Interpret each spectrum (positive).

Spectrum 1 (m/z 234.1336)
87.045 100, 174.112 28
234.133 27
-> [M+H]+ of C10H19NO5; best candidate, uncertain: 2-[2-acetyloxyethyl(2-hydroxyethyl)amino]ethyl acetate, CC(=O)OCCN(CCO)CCOC(C)=O. Estimated probability 0.64. Retention 0.8 min.
Structure candidates for C10H19NO5 [M+H]+, most likely first: 2-[2-acetyloxyethyl(2-hydroxyethyl)amino]ethyl acetate, CC(=O)OCCN(CCO)CCOC(C)=O: 64%; not listed: 36%
Fragment ions: m/z 87.045 C4H7O2+; m/z 174.112 C8H16NO3+; m/z 234.133 precursor

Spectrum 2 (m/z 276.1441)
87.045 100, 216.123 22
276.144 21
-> Likely 2-[bis(2-acetyloxyethyl)amino]ethyl acetate, CC(=O)OCCN(CCOC(C)=O)CCOC(C)=O (C12H21NO6, [M+H]+). Estimated probability 0.76. Retention 0.8 min.
Structure candidates for C12H21NO6 [M+H]+, most likely first: 2-[bis(2-acetyloxyethyl)amino]ethyl acetate, CC(=O)OCCN(CCOC(C)=O)CCOC(C)=O: 76%; not listed: 24%
Fragment ions: m/z 87.045 C4H7O2+ (piece *CCOC(C)=O); m/z 216.123 C10H18NO4+ (piece *CCN(CCOC(C)=O)CCOC(C)=O); m/z 276.144 precursor

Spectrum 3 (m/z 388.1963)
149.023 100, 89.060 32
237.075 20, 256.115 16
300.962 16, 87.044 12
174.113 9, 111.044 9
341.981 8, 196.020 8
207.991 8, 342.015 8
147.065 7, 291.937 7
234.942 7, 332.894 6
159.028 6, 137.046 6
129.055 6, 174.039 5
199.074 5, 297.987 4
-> Likely formula C18H26O8 ([M+NH4]+, ion C18H30NO8+). A better scan would help confirm this. Estimated probability 0.72. Retention 0.9 min.
Fragment ions: m/z 87.044 C4H7O2+; m/z 89.060 C4H9O2+; m/z 111.044 C6H7O2+; m/z 129.055 C6H9O3+; m/z 147.065 C6H11O4+; m/z 149.023 C8H5O3+; m/z 174.039 C6H8NO5+; m/z 174.113 C8H16NO3+; m/z 199.074 C13H11O2+

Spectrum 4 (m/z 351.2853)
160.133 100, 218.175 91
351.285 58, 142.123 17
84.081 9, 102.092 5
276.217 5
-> [M+H]+ of C17H38N2O5; best candidate, uncertain: CC(O)COC(C)CN(CCN(CC(C)O)CC(C)O)CC(C)O. Estimated probability 0.62. Retention 0.9 min.
Structure candidates for C17H38N2O5 [M+H]+, most likely first: CC(O)COC(C)CN(CCN(CC(C)O)CC(C)O)CC(C)O: 62%; not listed: 38%
Fragment ions: m/z 84.081 C5H10N+; m/z 102.092 C5H12NO+; m/z 142.123 C8H16NO+; m/z 160.133 C8H18NO2+; m/z 218.175 C11H24NO3+; m/z 276.217 C14H30NO4+; m/z 351.285 precursor

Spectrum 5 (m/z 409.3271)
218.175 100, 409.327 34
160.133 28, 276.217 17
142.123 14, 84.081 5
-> Likely formula C20H44N2O6 ([M+H]+, ion C20H45N2O6+). Estimated probability 0.83. Retention 0.9 min.
Structure candidates for C20H44N2O6 [M+H]+, most likely first: CC(O)COC(C)CN(CCN(CC(C)O)CC(C)OCC(C)O)CC(C)O (in silico): 10%; not listed: 90%
Fragment ions: m/z 84.081 C5H10N+; m/z 142.123 C8H16NO+; m/z 160.133 C8H18NO2+; m/z 218.175 C11H24NO3+; m/z 276.217 C14H30NO4+; m/z 409.327 precursor

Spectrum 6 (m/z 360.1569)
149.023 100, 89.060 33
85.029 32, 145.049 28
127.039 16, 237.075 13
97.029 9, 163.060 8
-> Formula candidates: C16H27NO6P+, score 0.21. Small ions: 127.039 C6H7O3+, 97.029 C5H5O2+, 89.060 C4H9O2+, 85.029 C4H5O2+. Retention 0.9 min.

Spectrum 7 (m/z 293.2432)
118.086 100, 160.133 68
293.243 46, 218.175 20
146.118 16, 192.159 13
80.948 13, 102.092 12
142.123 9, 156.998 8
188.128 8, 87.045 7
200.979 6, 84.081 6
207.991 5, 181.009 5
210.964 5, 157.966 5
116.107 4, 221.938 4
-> Tentatively Edetol, CC(O)CN(CCN(CC(C)O)CC(C)O)CC(C)O or a related isomer (C14H32N2O4, [M+H]+). Estimated probability 0.61. Retention 0.9 min.
Structure candidates for C14H32N2O4 [M+H]+, most likely first: Edetol, CC(O)CN(CCN(CC(C)O)CC(C)O)CC(C)O: 28%; not listed: 72%
Fragment ions: m/z 84.081 C5H10N+; m/z 87.045 C4H7O2+; m/z 102.092 C5H12NO+; m/z 116.107 C6H14NO+; m/z 118.086 C5H12NO2+; m/z 142.123 C8H16NO+; m/z 146.118 C7H16NO2+; m/z 160.133 C8H18NO2+; m/z 192.159 C9H22NO3+; m/z 218.175 C11H24NO3+; m/z 293.243 precursor

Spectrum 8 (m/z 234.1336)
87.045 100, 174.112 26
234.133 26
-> [M+H]+ of C10H19NO5; best candidate, uncertain: 2-[2-acetyloxyethyl(2-hydroxyethyl)amino]ethyl acetate, CC(=O)OCCN(CCO)CCOC(C)=O. Estimated probability 0.64. Retention 0.9 min.
Structure candidates for C10H19NO5 [M+H]+, most likely first: 2-[2-acetyloxyethyl(2-hydroxyethyl)amino]ethyl acetate, CC(=O)OCCN(CCO)CCOC(C)=O: 64%; not listed: 36%
Fragment ions: m/z 87.045 C4H7O2+; m/z 174.112 C8H16NO3+; m/z 234.133 precursor

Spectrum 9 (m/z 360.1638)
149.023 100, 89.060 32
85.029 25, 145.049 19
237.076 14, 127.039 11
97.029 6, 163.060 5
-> Tentatively bis[2-(2-hydroxyethoxy)ethyl] benzene-1,2-dicarboxylate, O=C(OCCOCCO)c1ccccc1C(=O)OCCOCCO or a related isomer (C16H22O8, [M+NH4]+). Class: Benzene and substituted derivatives. A better scan would help confirm this. Estimated probability 0.51. Retention 0.9 min.
Structure candidates for C16H22O8 [M+NH4]+, most likely first: bis[2-(2-hydroxyethoxy)ethyl] benzene-1,2-dicarboxylate, O=C(OCCOCCO)c1ccccc1C(=O)OCCOCCO: 37%; not listed: 63%
Fragment ions: m/z 85.029 C4H5O2+; m/z 89.060 C4H9O2+; m/z 97.029 C5H5O2+; m/z 127.039 C6H7O3+; m/z 145.049 C6H9O4+; m/z 149.023 C8H5O3+; m/z 163.060 C6H11O5+

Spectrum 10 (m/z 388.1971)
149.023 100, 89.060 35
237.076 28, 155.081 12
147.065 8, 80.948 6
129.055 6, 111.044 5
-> Likely formula C18H26O8 ([M+NH4]+, ion C18H30NO8+). Estimated probability 0.76. Retention 0.9 min.
Fragment ions: m/z 89.060 C4H9O2+; m/z 111.044 C6H7O2+; m/z 129.055 C6H9O3+; m/z 147.065 C6H11O4+; m/z 149.023 C8H5O3+

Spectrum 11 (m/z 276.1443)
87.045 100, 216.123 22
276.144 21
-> Likely 2-[bis(2-acetyloxyethyl)amino]ethyl acetate, CC(=O)OCCN(CCOC(C)=O)CCOC(C)=O (C12H21NO6, [M+H]+). Estimated probability 0.76. Retention 1.0 min.
Structure candidates for C12H21NO6 [M+H]+, most likely first: 2-[bis(2-acetyloxyethyl)amino]ethyl acetate, CC(=O)OCCN(CCOC(C)=O)CCOC(C)=O: 76%; not listed: 24%
Fragment ions: m/z 87.045 C4H7O2+ (piece *CCOC(C)=O); m/z 216.123 C10H18NO4+ (piece *CCN(CCOC(C)=O)CCOC(C)=O); m/z 276.144 precursor

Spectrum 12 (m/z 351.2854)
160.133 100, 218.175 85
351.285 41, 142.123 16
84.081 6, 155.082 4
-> [M+H]+ of C17H38N2O5; best candidate, uncertain: CC(O)COC(C)CN(CCN(CC(C)O)CC(C)O)CC(C)O. Estimated probability 0.62. Retention 1.0 min.
Structure candidates for C17H38N2O5 [M+H]+, most likely first: CC(O)COC(C)CN(CCN(CC(C)O)CC(C)O)CC(C)O: 62%; not listed: 38%
Fragment ions: m/z 84.081 C5H10N+; m/z 142.123 C8H16NO+; m/z 155.082 C7H11N2O2+; m/z 160.133 C8H18NO2+; m/z 218.175 C11H24NO3+; m/z 351.285 precursor

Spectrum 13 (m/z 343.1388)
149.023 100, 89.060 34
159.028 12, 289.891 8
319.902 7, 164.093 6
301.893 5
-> Tentatively bis[2-(2-hydroxyethoxy)ethyl] benzene-1,2-dicarboxylate, O=C(OCCOCCO)c1ccccc1C(=O)OCCOCCO or a related isomer (C16H22O8, [M+H]+). Estimated probability 0.51. Retention 1.0 min.
Structure candidates for C16H22O8 [M+H]+, most likely first: bis[2-(2-hydroxyethoxy)ethyl] benzene-1,2-dicarboxylate, O=C(OCCOCCO)c1ccccc1C(=O)OCCOCCO: 36%; not listed: 64%
Fragment ions: m/z 89.060 C4H9O2+; m/z 149.023 C8H5O3+; m/z 159.028 C6H7O5+

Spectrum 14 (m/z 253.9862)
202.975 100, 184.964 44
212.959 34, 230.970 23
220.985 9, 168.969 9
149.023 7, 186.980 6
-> Likely inorganic or metal-containing ion. Estimated probability 0.80. Retention 1.0 min.

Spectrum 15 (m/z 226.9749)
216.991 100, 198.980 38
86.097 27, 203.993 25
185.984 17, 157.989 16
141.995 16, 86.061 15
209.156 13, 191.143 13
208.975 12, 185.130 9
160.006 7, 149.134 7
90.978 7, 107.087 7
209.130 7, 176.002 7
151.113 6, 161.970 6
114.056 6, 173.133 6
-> Reads as iron adduct ion (FeC6H7N2O4+). Estimated probability 0.72. Retention 1.0 min.

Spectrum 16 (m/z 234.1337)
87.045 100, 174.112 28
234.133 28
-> [M+H]+ of C10H19NO5; best candidate, uncertain: 2-[2-acetyloxyethyl(2-hydroxyethyl)amino]ethyl acetate, CC(=O)OCCN(CCO)CCOC(C)=O. Class: Carboxylic acids and derivatives. Estimated probability 0.64. Retention 1.0 min.
Structure candidates for C10H19NO5 [M+H]+, most likely first: 2-[2-acetyloxyethyl(2-hydroxyethyl)amino]ethyl acetate, CC(=O)OCCN(CCO)CCOC(C)=O: 64%; not listed: 36%
Fragment ions: m/z 87.045 C4H7O2+; m/z 174.112 C8H16NO3+; m/z 234.133 precursor

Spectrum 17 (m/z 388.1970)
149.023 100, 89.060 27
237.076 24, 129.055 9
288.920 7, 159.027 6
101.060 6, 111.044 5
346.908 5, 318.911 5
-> Small ions: 129.055 C6H9O3+, 111.044 C6H7O2+, 101.060 C5H9O2+, 89.060 C4H9O2+. Retention 1.0 min.

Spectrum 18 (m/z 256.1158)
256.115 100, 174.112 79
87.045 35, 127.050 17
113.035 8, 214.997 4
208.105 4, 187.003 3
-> [M+Na]+ of C10H19NO5; best candidate, uncertain: 2-[2-acetyloxyethyl(2-hydroxyethyl)amino]ethyl acetate, CC(=O)OCCN(CCO)CCOC(C)=O. Class: Carboxylic acids and derivatives. Another ion of the same compound would help confirm this. Estimated probability 0.59. Retention 1.0 min.
Fragment ions: m/z 87.045 C4H7O2+; m/z 174.112 C8H16NO3+; m/z 256.115 precursor

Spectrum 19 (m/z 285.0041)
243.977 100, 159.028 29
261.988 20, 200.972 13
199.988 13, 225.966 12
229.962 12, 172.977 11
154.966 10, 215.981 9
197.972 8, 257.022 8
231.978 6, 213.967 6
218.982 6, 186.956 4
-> Likely inorganic or metal-containing ion. Estimated probability 0.80. Retention 1.1 min.

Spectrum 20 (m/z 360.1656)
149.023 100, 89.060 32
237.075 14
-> Tentatively bis[2-(2-hydroxyethoxy)ethyl] benzene-1,2-dicarboxylate, O=C(OCCOCCO)c1ccccc1C(=O)OCCOCCO or a related isomer (C16H22O8, [M+NH4]+). Class: Benzene and substituted derivatives. Estimated probability 0.52. Retention 1.1 min.
Structure candidates for C16H22O8 [M+NH4]+, most likely first: bis[2-(2-hydroxyethoxy)ethyl] benzene-1,2-dicarboxylate, O=C(OCCOCCO)c1ccccc1C(=O)OCCOCCO: 27%; not listed: 73%
Fragment ions: m/z 89.060 C4H9O2+; m/z 149.023 C8H5O3+

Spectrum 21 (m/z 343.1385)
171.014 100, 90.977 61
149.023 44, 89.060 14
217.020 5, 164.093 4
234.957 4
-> [M+H]+ of C16H22O8; best candidate, uncertain: bis[2-(2-hydroxyethoxy)ethyl] benzene-1,2-dicarboxylate, O=C(OCCOCCO)c1ccccc1C(=O)OCCOCCO. Class: Benzene and substituted derivatives. Estimated probability 0.51. Retention 1.1 min.
Structure candidates for C16H22O8 [M+H]+, most likely first: bis[2-(2-hydroxyethoxy)ethyl] benzene-1,2-dicarboxylate, O=C(OCCOCCO)c1ccccc1C(=O)OCCOCCO: 51%; not listed: 49%
Fragment ions: m/z 89.060 C4H9O2+; m/z 149.023 C8H5O3+; m/z 171.014 C3H7O8+

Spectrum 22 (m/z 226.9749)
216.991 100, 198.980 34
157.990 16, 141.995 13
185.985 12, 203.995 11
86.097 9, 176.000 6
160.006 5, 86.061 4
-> Reads as iron adduct ion (FeC6H7N2O4+). Estimated probability 0.72. Retention 1.1 min.

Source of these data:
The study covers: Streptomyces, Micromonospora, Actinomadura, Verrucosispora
Mass spectrometer: Q Exactive
Preparation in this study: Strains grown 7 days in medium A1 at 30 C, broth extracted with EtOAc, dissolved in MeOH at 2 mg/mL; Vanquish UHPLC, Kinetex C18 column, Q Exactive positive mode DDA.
Sample metadata: time: 7 days; material: bacterial culture crude extract; extract: ethyl acetate; strain: PTE-002; method: Q Exactive, C18, positive mode; medium: medium A1
Dataset: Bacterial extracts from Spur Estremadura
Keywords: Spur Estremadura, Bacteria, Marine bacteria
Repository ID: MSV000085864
